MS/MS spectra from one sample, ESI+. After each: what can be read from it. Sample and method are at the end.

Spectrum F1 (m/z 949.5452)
strong (>30%): 185.092 [C8H13N2O3+] 262.140 [C10H20N3O5+] 318.166 454.292 460.241 478.251 931.534 [C42H75N8O15+ (loss of H2O)]
medium (5-30%): 203.103 [C8H15N2O4+] 436.281 670.403
Interpretation: C42H77N8O16+; most likely C42H76N8O16 as [M+H]+. No structure assigned. (p = 0.84). It comes off at 325 s.

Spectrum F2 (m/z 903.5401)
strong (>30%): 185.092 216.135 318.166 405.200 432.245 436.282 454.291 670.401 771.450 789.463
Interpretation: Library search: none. No confident formula. It comes off at 328 s.

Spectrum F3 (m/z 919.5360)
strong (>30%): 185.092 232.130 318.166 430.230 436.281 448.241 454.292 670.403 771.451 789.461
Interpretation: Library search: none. No confident formula. It comes off at 329 s.

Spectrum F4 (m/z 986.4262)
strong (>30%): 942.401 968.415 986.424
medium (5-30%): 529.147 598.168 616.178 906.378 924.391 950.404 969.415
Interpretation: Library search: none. No confident formula. Neutral losses: H2O to 968.415, 2 H2O to 950.404. It comes off at 330 s.

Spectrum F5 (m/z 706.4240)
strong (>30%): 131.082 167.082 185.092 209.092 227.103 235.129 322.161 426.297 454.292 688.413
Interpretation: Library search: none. Tentative formulas, best first: C35H61N3NaO10+, score 0.73; C32H60N5O12+, score 0.26. Top candidate: [M+Na]+ of C35H61N3O10. Under C35H61N3NaO10+: fragment formulas: 688.413 C35H59N3NaO9+, 322.161 C12H24N3O7+, 235.129 C9H19N2O5+, 227.103 C10H15N2O4+, 209.092 C10H13N2O3+, 185.092 C8H13N2O3+, 167.082 C8H11N2O2+, 131.082 C5H11N2O2+. Neutral losses: H2O to 688.413. It comes off at 334 s.

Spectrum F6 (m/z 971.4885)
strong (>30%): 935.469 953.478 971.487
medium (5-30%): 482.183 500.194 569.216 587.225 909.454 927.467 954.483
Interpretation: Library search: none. No confident formula. Neutral losses: H2O to 953.478, 2 H2O to 935.469. It comes off at 337 s.

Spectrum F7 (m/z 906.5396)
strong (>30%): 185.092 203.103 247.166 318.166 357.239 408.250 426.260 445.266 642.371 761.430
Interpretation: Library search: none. No confident formula. It comes off at 337 s.

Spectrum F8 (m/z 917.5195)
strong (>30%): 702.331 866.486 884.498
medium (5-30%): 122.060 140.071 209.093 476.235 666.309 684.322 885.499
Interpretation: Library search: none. No confident formula. Fragments with one fitting formula: 140.071 C7H10NO2+, 122.060 C7H8NO+. It comes off at 341 s.

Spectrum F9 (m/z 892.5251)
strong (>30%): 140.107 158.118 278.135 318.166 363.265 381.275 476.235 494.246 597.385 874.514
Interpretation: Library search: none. No confident formula. Neutral losses: H2O to 874.514. Fragments with one fitting formula: 158.118 C8H16NO2+, 140.107 C8H14NO+. It comes off at 344 s.

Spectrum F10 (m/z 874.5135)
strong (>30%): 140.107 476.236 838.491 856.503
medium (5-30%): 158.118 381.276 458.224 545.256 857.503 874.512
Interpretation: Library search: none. No confident formula. Neutral losses: H2O to 856.503, 2 H2O to 838.491. Fragments with one fitting formula: 158.118 C8H16NO2+, 140.107 C8H14NO+. It comes off at 354 s.

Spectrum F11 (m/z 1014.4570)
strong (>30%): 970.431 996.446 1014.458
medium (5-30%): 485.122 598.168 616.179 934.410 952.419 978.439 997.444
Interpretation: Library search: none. No confident formula. Neutral losses: H2O to 996.446, 2 H2O to 978.439. It comes off at 359 s.

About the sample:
Organism: Variovorax sp. OV700
Acquired on: Q Exactive
Extract: methanol-water (1:1)
Medium: R2A
Strain: Variovorax sp. OV700
Method: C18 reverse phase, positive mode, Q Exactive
Material: culture supernatant
Project: Populus trees 153 microbial isolates
